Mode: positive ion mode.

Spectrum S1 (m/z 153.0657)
strong (>30%): 153.0658 [precursor]
medium (5-30%): 136.0389 [C7H6NO2+ (NH3 lost)]
weak (<5%): 92.0476 110.0686 111.0079 112.0906 113.0497 122.0259 135.0637
ID: Tentatively N1-Methyl-4-pyridone-3-carboxamide, Cn1ccc(=O)c(C(N)=O)c1 (C7H8N2O2, [M+H]+). Confidence 0.61. RT 0.4 min.
Structure candidates for C7H8N2O2 [M+H]+, most likely first: 61% N1-Methyl-4-pyridone-3-carboxamide, Cn1ccc(=O)c(C(N)=O)c1; 39% none of these

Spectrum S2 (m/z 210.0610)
strong (>30%): 129.0177 [C5H5O4+ (CH7NO3 lost)] 147.0300 [C5H7O5+ (CH5NO2 lost)] 157.0150 175.0214 193.0353 [C6H9O7+ (NH3 lost)] 210.0631 [precursor]
medium (5-30%): 80.0017 111.0085 [C5H3O3+ (CH9NO4 lost)] 125.0385 126.0215 127.0469 130.0213 133.0797 139.0035 140.0070 142.0510 149.0658 149.0802 150.0533 152.0361 164.0695 166.0492 167.0673 175.0571 192.0398 192.9928 193.0744 194.0411
ID: Ion formula C6H12NO7+; adduct and structure open. A better scan would help confirm this. Confidence 0.97. RT 0.4 min.

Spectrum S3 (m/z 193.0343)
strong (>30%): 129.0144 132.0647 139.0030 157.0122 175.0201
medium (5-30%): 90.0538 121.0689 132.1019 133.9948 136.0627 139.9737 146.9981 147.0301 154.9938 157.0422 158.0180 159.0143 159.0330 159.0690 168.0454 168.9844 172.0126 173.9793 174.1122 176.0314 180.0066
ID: Ion formula C6H9O7+; adduct and structure open. Some main peaks are unassigned, so the spectrum may be mixed. RT 0.5 min.

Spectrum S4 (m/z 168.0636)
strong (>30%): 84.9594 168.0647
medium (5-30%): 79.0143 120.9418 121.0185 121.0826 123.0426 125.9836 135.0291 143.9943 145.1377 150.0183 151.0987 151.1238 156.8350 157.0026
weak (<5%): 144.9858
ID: Ion formula C6H11NNaO3+; adduct and structure open. Another ion of the same compound would help confirm this. RT 0.5 min.

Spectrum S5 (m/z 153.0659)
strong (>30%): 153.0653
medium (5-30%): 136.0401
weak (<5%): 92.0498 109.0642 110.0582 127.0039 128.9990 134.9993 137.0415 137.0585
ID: Likely formula C7H8N2O2 ([M+H]+, ion C7H9N2O2+). RT 0.4 min.

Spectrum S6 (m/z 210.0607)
strong (>30%): 129.0183 [C5H5O4+ (CH7NO3 lost)] 147.0293 [C5H7O5+ (CH5NO2 lost)] 175.0223 193.0338 [C6H9O7+ (NH3 lost)] 210.0615 [precursor]
medium (5-30%): 111.0096 131.0692 139.0051 153.0146 157.0144 [C6H5O5+ (2 H2O + NH3 lost)] 158.0194 161.0114 165.0418 169.0375 176.0164 192.9769
weak (<5%): 96.0894 106.9911 125.0013 147.9944 149.0829 150.0620 151.0968 163.0901 167.0095 183.0139 184.0127 189.0046
ID: Ion formula C6H12NO7+; adduct and structure open. A better scan would help confirm this. Confidence 0.96. RT 0.4 min.

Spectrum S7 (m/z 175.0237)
strong (>30%): 129.0160 139.0037 157.0137 [C6H5O5+ (H2O lost)]
medium (5-30%): 85.0256 86.0594 101.0274 111.0056 116.0745 119.0171 124.9926 128.0615 130.0234 130.0850 132.0641 134.0763 140.0069 143.0038 146.0500 147.0264 156.9859 157.8496 158.0183 158.0502 159.0469 175.0218
weak (<5%): 117.0294 117.9799 140.9893
ID: Tentatively Aconitic acid, O=C(O)C=C(CC(=O)O)C(=O)O or a related isomer (C6H6O6, [M+H]+). A better scan would help confirm this. Confidence 0.56. RT 0.4 min.
Structure candidates, most likely first: 36% Aconitic acid, O=C(O)C=C(CC(=O)O)C(=O)O as [M+H]+; 13% Citric acid, O=C(O)CC(O)(CC(=O)O)C(=O)O as [M+H-H2O]+; 6% 3,4-dihydroxyhexa-2,4-dienedioic acid, O=C(O)C=C(O)C(O)=CC(=O)O as [M+H]+; 45% none of these

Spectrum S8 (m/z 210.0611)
strong (>30%): 129.0200 147.0290 [C5H7O5+ (CH5NO2 lost)] 175.0239 [C6H7O6+ (H2O + NH3 lost)] 193.0337 [C6H9O7+ (NH3 lost)]
medium (5-30%): 87.0057 89.0025 124.0927 125.0041 125.0339 128.9951 132.9159 138.0927 139.0027 150.0547 157.0122 [C6H5O5+ (2 H2O + NH3 lost)] 169.0001 169.0354 [C4H9O7+ (C2H3N lost)] 176.0223 177.0287 191.1649 192.0664 194.0467
weak (<5%): 138.9716 151.0430 165.1366 167.0109 192.1137 192.9901
ID: Likely Citric acid, O=C(O)CC(O)(CC(=O)O)C(=O)O (C6H8O7, [M+NH4]+). Confidence 0.77. RT 0.4 min.
Structure candidates for C6H8O7 [M+NH4]+, most likely first: 77% Citric acid, O=C(O)CC(O)(CC(=O)O)C(=O)O; 3% Isocitric acid, O=C(O)CC(C(=O)O)C(O)C(=O)O; 20% none of these

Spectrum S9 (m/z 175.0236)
strong (>30%): 129.0168 139.0021 157.0125 [C6H5O5+ (H2O lost)]
medium (5-30%): 87.0070 [C3H3O3+ (C3H4O3 lost)] 111.0080 [C5H3O3+ (CH2O2 + H2O lost)] 134.0457 140.0101 141.0148 147.0275 157.1022 158.0222 158.0463 159.0277 160.0446
weak (<5%): 76.0382 87.0385 114.0564 115.0018 [C4H3O4+ (C2H4O2 lost)] 116.0691 149.0515 158.0733 175.0230 [precursor]
ID: Likely formula C6H6O6 ([M+H]+, ion C6H7O6+). A better scan would help confirm this. Confidence 0.87. RT 0.4 min.

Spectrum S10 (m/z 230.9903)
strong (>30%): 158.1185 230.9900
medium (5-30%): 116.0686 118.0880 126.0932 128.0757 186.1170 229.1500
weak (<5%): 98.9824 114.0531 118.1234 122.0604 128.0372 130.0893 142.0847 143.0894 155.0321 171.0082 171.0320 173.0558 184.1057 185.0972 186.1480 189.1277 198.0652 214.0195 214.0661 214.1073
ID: Unknown. RT 0.3 min.

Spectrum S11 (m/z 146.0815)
strong (>30%): 76.0391 [C2H6NO2+ (C4H6O lost)] 146.0827 [precursor]
medium (5-30%): 85.0282 [C4H5O2+ (C2H7NO lost)] 86.0609 [C4H8NO+ (C2H4O2 lost)] 99.0444 [C5H7O2+ (CH5NO lost)] 100.0778 117.9634 129.0162 130.0828 131.9743
weak (<5%): 100.0472 100.1130 122.0158 129.0994 131.1716
ID: Likely formula C6H11NO3 ([M+H]+, ion C6H12NO3+). A better scan would help confirm this. Confidence 0.88. RT 0.5 min.

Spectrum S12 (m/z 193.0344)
strong (>30%): 129.0181 [C5H5O4+ (CH2O2 + H2O lost)] 139.0029 147.0268 157.0129 [C6H5O5+ (2 H2O lost)] 175.0232 [C6H7O6+ (H2O lost)]
medium (5-30%): 111.0053 115.0507 130.0216 132.0631 133.0623 158.0126 174.9969 193.0339 [precursor]
weak (<5%): 114.0551 135.0424 140.0055 145.9963 146.0125 148.0781 163.0096 176.0232 182.9870
ID: Likely Citric acid, O=C(O)CC(O)(CC(=O)O)C(=O)O (C6H8O7, [M+H]+). A better scan would help confirm this. Confidence 0.83. RT 0.4 min.
Structure candidates for C6H8O7 [M+H]+, most likely first: 83% Citric acid, O=C(O)CC(O)(CC(=O)O)C(=O)O; 17% none of these

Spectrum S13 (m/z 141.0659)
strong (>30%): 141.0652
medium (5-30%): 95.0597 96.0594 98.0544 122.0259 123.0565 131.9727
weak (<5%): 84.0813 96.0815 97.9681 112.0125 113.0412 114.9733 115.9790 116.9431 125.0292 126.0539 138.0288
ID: Likely formula C6H8N2O2 ([M+H]+, ion C6H9N2O2+). RT 0.4 min.

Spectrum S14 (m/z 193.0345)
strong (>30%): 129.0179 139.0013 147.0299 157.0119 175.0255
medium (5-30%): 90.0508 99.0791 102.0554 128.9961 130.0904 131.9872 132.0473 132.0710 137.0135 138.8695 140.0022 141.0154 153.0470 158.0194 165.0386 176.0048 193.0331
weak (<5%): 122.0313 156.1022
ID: Ion formula C6H9O7+; adduct and structure open. A better scan would help confirm this. RT 0.4 min.

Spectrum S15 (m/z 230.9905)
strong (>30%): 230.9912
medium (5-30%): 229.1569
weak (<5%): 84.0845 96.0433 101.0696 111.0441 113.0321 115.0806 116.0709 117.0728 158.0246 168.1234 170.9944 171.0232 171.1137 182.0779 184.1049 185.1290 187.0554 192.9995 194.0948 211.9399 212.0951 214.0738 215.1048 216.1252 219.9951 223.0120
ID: Best ion formula, uncertain: C6H8KO7+. Another ion of the same compound would help confirm this. RT 0.3 min.

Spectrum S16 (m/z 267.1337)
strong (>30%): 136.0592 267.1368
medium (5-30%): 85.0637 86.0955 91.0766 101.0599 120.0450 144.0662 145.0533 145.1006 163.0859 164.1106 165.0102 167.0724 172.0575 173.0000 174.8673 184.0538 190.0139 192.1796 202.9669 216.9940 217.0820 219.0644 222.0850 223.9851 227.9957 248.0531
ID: No annotation. RT 0.5 min.

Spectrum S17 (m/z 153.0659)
strong (>30%): 153.0663 [precursor]
medium (5-30%): 136.0383 [C7H6NO2+ (NH3 lost)]
weak (<5%): 107.0604 [C6H7N2+ (CH2O2 lost)] 110.0358 122.0222 126.0413 132.9782 134.0568 136.0140 140.0403 146.0809 148.0230
ID: Tentatively N1-Methyl-4-pyridone-3-carboxamide, Cn1ccc(=O)c(C(N)=O)c1 (C7H8N2O2, [M+H]+). Confidence 0.65. RT 0.4 min.
Structure candidates for C7H8N2O2 [M+H]+, most likely first: 65% N1-Methyl-4-pyridone-3-carboxamide, Cn1ccc(=O)c(C(N)=O)c1; 14% 2,3-dihydroxybenzenecarboximidamide, N=C(N)c1cccc(O)c1O; 4% 3-amino-3-(2-hydroxyfuran-3-yl)propanenitrile, N#CCC(N)c1ccoc1O; 17% none of these

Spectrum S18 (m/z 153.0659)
strong (>30%): 153.0658 [precursor]
medium (5-30%): 136.0390 [C7H6NO2+ (NH3 lost)]
weak (<5%): 108.0420 109.0628 122.0354 127.0143 135.0636 137.0380
ID: Likely N1-Methyl-4-pyridone-3-carboxamide, Cn1ccc(=O)c(C(N)=O)c1 (C7H8N2O2, [M+H]+). Likely class: Pyridines and derivatives. Confidence 0.78. RT 0.5 min.
Structure candidates for C7H8N2O2 [M+H]+, most likely first: 78% N1-Methyl-4-pyridone-3-carboxamide, Cn1ccc(=O)c(C(N)=O)c1; 22% none of these

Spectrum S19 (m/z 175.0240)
strong (>30%): 129.0199 139.0024 157.0128 [C6H5O5+ (H2O lost)]
medium (5-30%): 111.0074 [C5H3O3+ (CH2O2 + H2O lost)] 112.0090 114.0546 115.0780 120.0648 124.0802 128.0248 131.0313 134.0426 140.0043 147.0280 [C5H7O5+ (CO lost)] 148.0299 158.0208 158.0769
weak (<5%): 83.0439 98.0542 115.0031 116.0727 130.0479 130.0869 132.0483 138.9792 140.0285 141.0212 158.0440
ID: Tentatively Citric acid, O=C(O)CC(O)(CC(=O)O)C(=O)O (C6H8O7, [M+H-H2O]+). A better scan would help confirm this. Confidence 0.63. RT 0.4 min.
Structure candidates, most likely first: 63% Citric acid, O=C(O)CC(O)(CC(=O)O)C(=O)O as [M+H-H2O]+; 7% Aconitic acid, O=C(O)C=C(CC(=O)O)C(=O)O as [M+H]+; 30% none of these

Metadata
Mass spectrometer: maXis
Run type: pooled QC
Project: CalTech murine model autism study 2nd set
